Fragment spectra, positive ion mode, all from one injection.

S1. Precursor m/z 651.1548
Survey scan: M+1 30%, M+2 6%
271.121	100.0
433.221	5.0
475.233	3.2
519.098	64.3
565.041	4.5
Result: Ion formula C29H31O17+; adduct and structure open. This scan alone may not settle the call. Much of the strong signal is not assigned to this ion. RT = 69.2 min Energy setting: 35.

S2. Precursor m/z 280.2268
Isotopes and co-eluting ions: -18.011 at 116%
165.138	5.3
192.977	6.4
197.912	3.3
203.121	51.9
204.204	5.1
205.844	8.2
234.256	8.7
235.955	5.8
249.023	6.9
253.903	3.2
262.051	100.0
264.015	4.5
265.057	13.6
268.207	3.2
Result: Tentative composition C17H30NO2+. Much of the strong signal is not assigned to this ion. RT = 69.3 min Energy setting: 35.

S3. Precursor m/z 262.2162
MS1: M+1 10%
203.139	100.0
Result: Tentative composition C17H28NO+. This ion alone may not settle the call. Much of the strong signal is not assigned to this ion. RT = 69.3 min Energy setting: 35.

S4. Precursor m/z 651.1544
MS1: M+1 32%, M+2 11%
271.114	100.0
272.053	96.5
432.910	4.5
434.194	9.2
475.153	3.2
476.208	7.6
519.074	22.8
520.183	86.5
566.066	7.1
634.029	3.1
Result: Ion formula C29H31O17+; adduct and structure open. This scan alone may not settle the call. RT = 69.4 min Energy setting: 35.

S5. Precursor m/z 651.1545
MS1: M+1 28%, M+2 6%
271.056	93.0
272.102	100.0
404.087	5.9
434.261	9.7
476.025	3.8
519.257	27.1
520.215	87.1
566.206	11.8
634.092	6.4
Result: Ion formula C29H31O17+; adduct and structure open. This scan alone may not settle the call. RT = 69.4 min Energy setting: 35.

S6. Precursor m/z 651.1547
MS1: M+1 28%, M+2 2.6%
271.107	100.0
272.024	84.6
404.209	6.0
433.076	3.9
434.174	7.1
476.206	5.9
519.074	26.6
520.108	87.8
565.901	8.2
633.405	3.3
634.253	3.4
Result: Ion formula C29H31O17+; adduct and structure open. This scan alone may not settle the call. RT = 69.4 min Energy setting: 35.

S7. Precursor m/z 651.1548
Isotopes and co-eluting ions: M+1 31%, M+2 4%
271.067	100.0 (C8H15O10+)
433.038	5.2
475.163	3.3
519.103	63.3
564.991	5.2
Result: Ion formula C29H31O17+; adduct and structure open. This scan alone may not settle the call. RT = 69.6 min Energy setting: 35.

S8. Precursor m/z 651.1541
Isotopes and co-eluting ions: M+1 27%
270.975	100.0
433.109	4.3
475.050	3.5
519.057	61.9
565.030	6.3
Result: Ion formula C29H31O17+; adduct and structure open. This scan alone may not settle the call. Much of the strong signal is not assigned to this ion. RT = 69.6 min Energy setting: 35.

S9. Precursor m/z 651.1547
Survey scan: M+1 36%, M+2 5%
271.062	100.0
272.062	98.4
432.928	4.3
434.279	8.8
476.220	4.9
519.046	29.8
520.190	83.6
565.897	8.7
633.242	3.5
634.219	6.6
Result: Ion formula C29H31O17+; adduct and structure open. This scan alone may not settle the call. RT = 69.8 min Energy setting: 35.

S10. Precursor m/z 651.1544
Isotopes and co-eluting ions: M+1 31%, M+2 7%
271.008	97.8 (C10H7O9+)
272.073	100.0
433.151	4.9
434.167	5.6
476.075	6.7
519.155	30.8
520.143	97.5
565.723	8.2
566.341	7.8
634.355	5.0
Result: Likely formula C29H30O17 ([M+H]+, ion C29H31O17+). This scan alone may not settle the call. RT = 69.8 min Energy setting: 35.

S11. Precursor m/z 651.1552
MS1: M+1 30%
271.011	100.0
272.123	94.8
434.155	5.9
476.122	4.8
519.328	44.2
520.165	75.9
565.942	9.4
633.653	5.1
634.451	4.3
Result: Ion formula C29H31O17+; adduct and structure open. This scan alone may not settle the call. RT = 69.9 min Energy setting: 35.

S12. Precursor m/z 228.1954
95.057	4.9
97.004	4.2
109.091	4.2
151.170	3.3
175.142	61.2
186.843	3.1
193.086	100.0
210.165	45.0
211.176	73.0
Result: Tentative composition C13H26NO2+. Much of the strong signal is not assigned to this ion. RT = 70.0 min Energy setting: 35.

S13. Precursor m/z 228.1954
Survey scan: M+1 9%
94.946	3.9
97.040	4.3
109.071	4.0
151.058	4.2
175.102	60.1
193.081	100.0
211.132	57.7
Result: Tentative composition C13H26NO2+. Much of the strong signal is not assigned to this ion. RT = 70.0 min Energy setting: 35.

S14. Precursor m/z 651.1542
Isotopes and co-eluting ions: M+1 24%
271.029	100.0 (C7H11O11+)
403.175	3.0
433.054	6.4
519.104	58.5
565.153	5.4 (C26H29O14+ loss of C3H2O3)
Result: Ion formula C29H31O17+; adduct and structure open. This scan alone may not settle the call. RT = 70.1 min Energy setting: 35.

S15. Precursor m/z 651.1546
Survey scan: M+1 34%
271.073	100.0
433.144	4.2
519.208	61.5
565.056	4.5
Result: Ion formula C29H31O17+; adduct and structure open. This scan alone may not settle the call. RT = 70.1 min Energy setting: 35.

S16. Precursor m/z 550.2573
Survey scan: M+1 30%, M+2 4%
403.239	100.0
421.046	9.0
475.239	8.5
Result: Tentative formulas, best first: C27H40N3O7S+ (score 0.17, explains 78%). RT = 70.2 min Energy setting: 35.

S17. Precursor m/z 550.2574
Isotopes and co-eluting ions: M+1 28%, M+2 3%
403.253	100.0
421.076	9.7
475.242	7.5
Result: Tentative formulas, best first: C33H38F2NO2S+ (score 0.25, explains 71%). RT = 70.2 min Energy setting: 35.

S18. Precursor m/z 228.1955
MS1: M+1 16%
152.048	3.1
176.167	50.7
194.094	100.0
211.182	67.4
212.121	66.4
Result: Tentative composition C13H26NO2+. Much of the strong signal is not assigned to this ion. RT = 70.2 min Energy setting: 35.

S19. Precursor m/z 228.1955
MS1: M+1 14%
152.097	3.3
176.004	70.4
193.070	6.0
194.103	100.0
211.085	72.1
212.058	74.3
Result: Tentative composition C13H26NO2+. Much of the strong signal is not assigned to this ion. RT = 70.3 min Energy setting: 35.

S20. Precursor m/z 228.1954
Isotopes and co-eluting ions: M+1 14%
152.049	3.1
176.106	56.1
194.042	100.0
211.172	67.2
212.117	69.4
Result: Tentative composition C13H26NO2+. This scan alone may not settle the call. Much of the strong signal is not assigned to this ion. RT = 70.3 min Energy setting: 35.

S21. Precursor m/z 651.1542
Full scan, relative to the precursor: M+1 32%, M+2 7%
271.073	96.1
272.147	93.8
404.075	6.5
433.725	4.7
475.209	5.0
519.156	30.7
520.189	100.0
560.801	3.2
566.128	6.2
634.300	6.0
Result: Ion formula C29H31O17+; adduct and structure open. This scan alone may not settle the call. Much of the strong signal is not assigned to this ion. RT = 70.3 min Energy setting: 35.

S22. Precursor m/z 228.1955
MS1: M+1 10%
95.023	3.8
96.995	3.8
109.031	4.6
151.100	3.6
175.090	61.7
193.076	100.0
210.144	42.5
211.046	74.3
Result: Tentative composition C13H26NO2+. This scan alone may not settle the call. Much of the strong signal is not assigned to this ion. RT = 70.4 min Energy setting: 35.

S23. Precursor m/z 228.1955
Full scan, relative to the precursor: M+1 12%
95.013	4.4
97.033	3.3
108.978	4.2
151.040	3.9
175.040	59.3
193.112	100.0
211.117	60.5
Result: Tentative composition C13H26NO2+. Much of the strong signal is not assigned to this ion. RT = 70.4 min Energy setting: 35.

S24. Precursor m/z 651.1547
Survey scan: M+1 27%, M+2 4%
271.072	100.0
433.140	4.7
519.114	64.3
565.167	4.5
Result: Ion formula C29H31O17+; adduct and structure open. This scan alone may not settle the call. Much of the strong signal is not assigned to this ion. RT = 70.4 min Energy setting: 35.

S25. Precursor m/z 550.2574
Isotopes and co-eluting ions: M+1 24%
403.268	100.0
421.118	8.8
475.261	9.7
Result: Tentative formulas, best first: C27H40N3O7S+ (score 0.27, explains 86%). RT = 70.6 min Energy setting: 35.

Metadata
Listed for the study as a whole: Petroselinum crispum, blank sample
Instrument: LTQ-FT (Thermo Fisher Scientific)
Sample metadata: cultivar: Paramount; organism: Petroselinum crispum; treatment: greenhouse grown; tissue: shoot
Title: LC-MS analysis of parsley
